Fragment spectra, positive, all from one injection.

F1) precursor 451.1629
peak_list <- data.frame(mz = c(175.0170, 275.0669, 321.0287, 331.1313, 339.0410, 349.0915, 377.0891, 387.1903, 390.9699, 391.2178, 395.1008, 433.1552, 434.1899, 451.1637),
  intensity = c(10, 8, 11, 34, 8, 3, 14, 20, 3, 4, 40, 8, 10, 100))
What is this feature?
Losses from the precursor: H2O to 433.1552, C4H8 to 395.1008. Ranked ion formulas (unconfirmed): C21H28N2O7P+ (score 0.43, explains 72%). Eluted at 0.9 min.

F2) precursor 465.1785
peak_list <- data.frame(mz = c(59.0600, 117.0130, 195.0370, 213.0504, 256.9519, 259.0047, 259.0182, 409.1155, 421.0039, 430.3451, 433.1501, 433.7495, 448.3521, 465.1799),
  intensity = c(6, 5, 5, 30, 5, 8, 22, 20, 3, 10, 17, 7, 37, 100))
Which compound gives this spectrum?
Losses from the precursor: C4H8 to 409.1155. By mass alone: 59.0600 C2H7N2+. Eluted at 2.1 min.

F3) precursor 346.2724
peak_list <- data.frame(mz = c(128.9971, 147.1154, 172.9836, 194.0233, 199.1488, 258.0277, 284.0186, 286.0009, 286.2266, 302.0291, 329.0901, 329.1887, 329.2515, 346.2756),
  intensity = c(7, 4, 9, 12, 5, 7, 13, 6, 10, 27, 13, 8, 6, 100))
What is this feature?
Tentative composition C22H36NO2+. A better scan would help confirm this. Eluted at 1.7 min.

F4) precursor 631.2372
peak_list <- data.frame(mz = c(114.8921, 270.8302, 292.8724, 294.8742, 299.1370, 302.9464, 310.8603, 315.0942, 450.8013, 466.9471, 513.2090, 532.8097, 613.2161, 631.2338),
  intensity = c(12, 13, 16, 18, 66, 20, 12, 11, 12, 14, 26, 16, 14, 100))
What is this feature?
Tentative composition C30H40NaO13+. A better scan would help confirm this. Much of the strong signal is not assigned to this ion. Eluted at 0.4 min.

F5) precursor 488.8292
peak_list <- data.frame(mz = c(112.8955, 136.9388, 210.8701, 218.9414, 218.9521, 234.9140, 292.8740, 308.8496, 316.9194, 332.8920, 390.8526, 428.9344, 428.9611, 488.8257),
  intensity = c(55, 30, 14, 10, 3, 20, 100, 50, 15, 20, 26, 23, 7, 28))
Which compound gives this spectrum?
Reads as inorganic or metal-containing ion. (p = 0.80). Eluted at 0.5 min.

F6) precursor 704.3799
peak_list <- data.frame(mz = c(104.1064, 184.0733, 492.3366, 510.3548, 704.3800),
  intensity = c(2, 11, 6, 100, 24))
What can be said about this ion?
Ranked ion formulas (unconfirmed): C41H54NO9+ (score 0.10, explains 100%). Eluted at 2.1 min.

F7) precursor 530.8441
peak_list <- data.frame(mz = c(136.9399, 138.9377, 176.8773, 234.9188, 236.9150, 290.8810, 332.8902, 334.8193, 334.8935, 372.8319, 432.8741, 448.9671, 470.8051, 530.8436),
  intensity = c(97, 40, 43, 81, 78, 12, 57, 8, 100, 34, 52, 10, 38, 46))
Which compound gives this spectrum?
Reads as inorganic or metal-containing ion. (p = 0.80). Eluted at 0.5 min.

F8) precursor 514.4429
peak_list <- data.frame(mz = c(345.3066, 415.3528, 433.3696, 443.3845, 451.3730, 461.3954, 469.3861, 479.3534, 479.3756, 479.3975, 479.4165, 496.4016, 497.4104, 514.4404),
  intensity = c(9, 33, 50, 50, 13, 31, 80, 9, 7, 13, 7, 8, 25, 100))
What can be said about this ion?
Losses from the precursor: C2H7N to 469.3861. Eluted at 1.6 min.

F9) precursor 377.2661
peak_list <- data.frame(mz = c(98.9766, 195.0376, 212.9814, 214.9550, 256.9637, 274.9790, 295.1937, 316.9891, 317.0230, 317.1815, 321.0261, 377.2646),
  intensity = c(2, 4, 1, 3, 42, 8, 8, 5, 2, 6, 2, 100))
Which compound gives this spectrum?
The ion is C21H38NaO4+. This ion alone may not settle the call. Eluted at 2.4 min.

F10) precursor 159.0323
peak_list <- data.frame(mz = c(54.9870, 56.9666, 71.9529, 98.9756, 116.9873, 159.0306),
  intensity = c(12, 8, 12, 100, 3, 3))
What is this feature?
Reads as inorganic or metal-containing ion. (p = 0.80). Eluted at 0.1 min.

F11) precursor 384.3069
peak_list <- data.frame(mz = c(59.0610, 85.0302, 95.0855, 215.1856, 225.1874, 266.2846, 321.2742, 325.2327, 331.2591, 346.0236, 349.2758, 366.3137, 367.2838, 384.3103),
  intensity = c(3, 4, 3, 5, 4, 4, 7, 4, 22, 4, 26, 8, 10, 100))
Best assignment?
Losses from the precursor: C3H9N to 325.2327. By mass alone: 95.0855 C7H11+, 59.0610 C2H7N2+. Eluted at 1.1 min.

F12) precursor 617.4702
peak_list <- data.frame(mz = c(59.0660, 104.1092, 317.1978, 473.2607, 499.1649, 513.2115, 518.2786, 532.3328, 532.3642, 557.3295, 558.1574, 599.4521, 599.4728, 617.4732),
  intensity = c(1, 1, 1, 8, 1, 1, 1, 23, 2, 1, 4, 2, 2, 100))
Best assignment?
Tentative composition C36H66NaO6+. This ion alone may not settle the call. Eluted at 2.0 min.

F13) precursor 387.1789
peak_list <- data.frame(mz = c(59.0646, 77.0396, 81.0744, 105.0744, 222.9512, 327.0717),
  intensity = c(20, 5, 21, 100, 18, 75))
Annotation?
Tentative composition C22H27O6+. A better scan would help confirm this. Eluted at 1.1 min.

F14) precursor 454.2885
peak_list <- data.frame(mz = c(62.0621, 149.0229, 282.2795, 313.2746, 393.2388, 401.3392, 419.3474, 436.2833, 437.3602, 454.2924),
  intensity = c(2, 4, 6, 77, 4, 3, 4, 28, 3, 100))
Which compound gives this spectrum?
A weak lead: LPE 16:0, C21H44NO7P, [M+H]+. (p = 0.60). Eluted at 1.8 min.
Annotated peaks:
454.2924 = precursor
436.2833 = C21H43NO6P+
393.2388 = C19H38O6P+
313.2746 = C19H37O3+
282.2795 = C18H36NO+
149.0229 = C8H5O3+

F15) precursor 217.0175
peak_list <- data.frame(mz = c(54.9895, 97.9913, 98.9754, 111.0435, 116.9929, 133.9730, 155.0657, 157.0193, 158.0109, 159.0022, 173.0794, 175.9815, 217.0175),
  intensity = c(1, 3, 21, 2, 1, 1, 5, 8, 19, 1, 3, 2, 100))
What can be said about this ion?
Likely iron adduct ion: FeC10H11NO+. (p = 0.55). Eluted at 0.1 min.

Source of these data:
Organism or sample type: Homo sapiens
Material: fasted plasma
Method: positive mode QTOF
Clinical group: healthy control
Dataset: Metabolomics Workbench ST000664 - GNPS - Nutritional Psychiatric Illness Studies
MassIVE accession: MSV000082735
